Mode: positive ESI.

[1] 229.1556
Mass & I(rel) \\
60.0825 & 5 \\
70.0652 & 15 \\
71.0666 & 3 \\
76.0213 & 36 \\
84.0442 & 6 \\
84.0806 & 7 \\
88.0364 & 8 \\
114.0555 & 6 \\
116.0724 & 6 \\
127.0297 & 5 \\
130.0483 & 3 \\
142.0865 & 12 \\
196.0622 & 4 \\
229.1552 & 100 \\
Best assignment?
Best ion formula, uncertain: C11H21N2O3+. The call may need more than this one scan. Retention time: 123 s.

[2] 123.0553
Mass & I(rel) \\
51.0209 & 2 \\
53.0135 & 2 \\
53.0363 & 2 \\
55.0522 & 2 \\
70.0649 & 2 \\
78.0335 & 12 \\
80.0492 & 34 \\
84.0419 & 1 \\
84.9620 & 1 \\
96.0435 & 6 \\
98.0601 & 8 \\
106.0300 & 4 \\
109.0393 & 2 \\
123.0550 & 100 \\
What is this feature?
Mass differences fit HCN to 96.0435, HNCO to 80.0492, CH3NO to 78.0335. Tentative formulas, best first: C6H7N2O+ 0.95. The first would be C6H6N2O as [M+H]+. If C6H7N2O+: fragment formulas: 109.0393 C5H5N2O+, 96.0435 C5H6NO+, 80.0492 C5H6N+, 78.0335 C5H4N+, 53.0135 C2HN2+. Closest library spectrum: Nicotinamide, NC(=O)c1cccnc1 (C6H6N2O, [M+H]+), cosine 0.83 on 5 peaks; too weak to name it. Retention time: 129 s.

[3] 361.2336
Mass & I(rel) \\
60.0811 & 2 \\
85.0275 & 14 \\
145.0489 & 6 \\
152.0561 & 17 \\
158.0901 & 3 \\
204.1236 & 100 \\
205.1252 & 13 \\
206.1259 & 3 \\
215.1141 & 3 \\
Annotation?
Fragments with one fitting formula: 85.0275 C4H5O2+. Tentative formulas, best first: C17H33N2O6+ 0.46. Retention time: 115 s.

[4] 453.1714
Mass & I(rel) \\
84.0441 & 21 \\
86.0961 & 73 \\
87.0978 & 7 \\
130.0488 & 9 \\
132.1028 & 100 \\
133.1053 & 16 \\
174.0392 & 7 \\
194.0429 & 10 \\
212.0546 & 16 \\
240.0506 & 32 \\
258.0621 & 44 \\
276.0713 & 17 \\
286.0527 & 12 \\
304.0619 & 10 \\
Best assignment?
Best ion formula, uncertain: C17H29N2O12+. Likely class: Carboxylic acids and derivatives. Retention time: 147 s.
Peak assignments: 84.0441 = C4H6NO+ | 86.0961 = C5H12N+ | 130.0488 = C5H8NO3+ | 132.1028 = C6H14NO2+ | 174.0392 = C6H8NO5+ | 212.0546 = C9H10NO5+ | 240.0506 = C10H10NO6+ | 258.0621 = C10H12NO7+ (loss of C7H17NO5) | 276.0713 = C10H14NO8+ (loss of C7H15NO4)

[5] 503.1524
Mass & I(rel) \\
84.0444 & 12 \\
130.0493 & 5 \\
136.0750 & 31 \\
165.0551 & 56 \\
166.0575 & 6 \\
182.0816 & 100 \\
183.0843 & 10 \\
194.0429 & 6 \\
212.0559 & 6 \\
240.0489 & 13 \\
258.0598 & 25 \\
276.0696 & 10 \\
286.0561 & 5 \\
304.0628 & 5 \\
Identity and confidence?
Best ion formula, uncertain: C20H27N2O13+. Retention time: 146 s.
Possible structures for C20H26N2O13 [M+H]+ (probability): O=C(O)CCC(NC(=O)C(O)C(O)C(O)C(O)C(=O)O)C(=O)NC(Cc1ccc(O)cc1)C(=O)O (in silico), p=0.13 | something else, p=0.87
Peak assignments: 84.0444 = C4H6NO+ | 130.0493 = C5H8NO3+ | 136.0750 = C8H10NO+ | 165.0551 = C9H9O3+ | 182.0816 = C9H12NO3+ | 212.0559 = C9H10NO5+ | 240.0489 = C10H10NO6+ | 258.0598 = C10H12NO7+ | 276.0696 = C10H14NO8+ | 286.0561 = C11H12NO8+

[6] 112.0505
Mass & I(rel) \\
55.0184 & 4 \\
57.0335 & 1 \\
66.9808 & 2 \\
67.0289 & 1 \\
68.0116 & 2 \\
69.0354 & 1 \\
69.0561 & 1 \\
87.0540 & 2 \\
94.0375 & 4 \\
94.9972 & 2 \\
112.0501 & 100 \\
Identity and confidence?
Best ion formula, uncertain: C4H6N3O+. Retention time: 111 s.

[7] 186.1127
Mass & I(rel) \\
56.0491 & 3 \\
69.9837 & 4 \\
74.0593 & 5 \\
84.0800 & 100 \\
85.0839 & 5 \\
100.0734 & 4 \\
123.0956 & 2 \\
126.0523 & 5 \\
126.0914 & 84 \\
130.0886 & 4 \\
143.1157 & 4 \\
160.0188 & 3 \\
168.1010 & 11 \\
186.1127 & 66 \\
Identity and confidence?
Likely formula C9H15NO3 ([M+H]+, ion C9H16NO3+). Retention time: 112 s.
Peak assignments: 74.0593 = C3H8NO+ (loss of C6H8O2) | 84.0800 = C5H10N+ (loss of C4H6O3) | 126.0914 = C7H12NO+ (loss of C2H4O2) | 168.1010 = C9H14NO2+ (loss of H2O) | 186.1127 = C9H16NO3+ precursor

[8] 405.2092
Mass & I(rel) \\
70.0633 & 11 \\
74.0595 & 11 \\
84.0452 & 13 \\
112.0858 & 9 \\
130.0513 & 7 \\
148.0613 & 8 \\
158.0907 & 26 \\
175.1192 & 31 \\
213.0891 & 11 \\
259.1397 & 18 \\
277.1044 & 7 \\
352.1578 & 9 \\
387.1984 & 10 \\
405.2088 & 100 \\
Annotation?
Best ion formula, uncertain: C15H29N6O7+. Retention time: 132 s.
Possible structures for C15H28N6O7 [M+H]+ (probability): Glu-Thr-Arg, CC(O)C(NC(=O)C(N)CCC(=O)O)C(=O)NC(CCCN=C(N)N)C(=O)O, p=0.23 | Thr-Glu-Arg, CC(O)C(N)C(=O)NC(CCC(=O)O)C(=O)NC(CCCN=C(N)N)C(=O)O, p=0.04 | something else, p=0.73
Peak assignments: 74.0595 = C3H8NO+ | 84.0452 = C4H6NO+ | 112.0858 = C5H10N3+ | 148.0613 = C6H6N5+ | 175.1192 = C6H15N4O2+ | 213.0891 = C10H9N6+ (loss of C5H20O7) | 259.1397 = C10H19N4O4+ (loss of C5H10N2O3) | 277.1044 = C10H17N2O7+ (loss of C5H12N4) | 387.1984 = C15H27N6O6+ (loss of H2O) | 405.2088 = C15H29N6O7+ precursor

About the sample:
Mass spectrometer: 6545 Q-TOF LC/MS
Preparation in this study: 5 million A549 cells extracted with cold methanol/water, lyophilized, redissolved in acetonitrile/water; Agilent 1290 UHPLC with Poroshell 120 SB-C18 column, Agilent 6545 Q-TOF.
Run type: pooled QC
Study: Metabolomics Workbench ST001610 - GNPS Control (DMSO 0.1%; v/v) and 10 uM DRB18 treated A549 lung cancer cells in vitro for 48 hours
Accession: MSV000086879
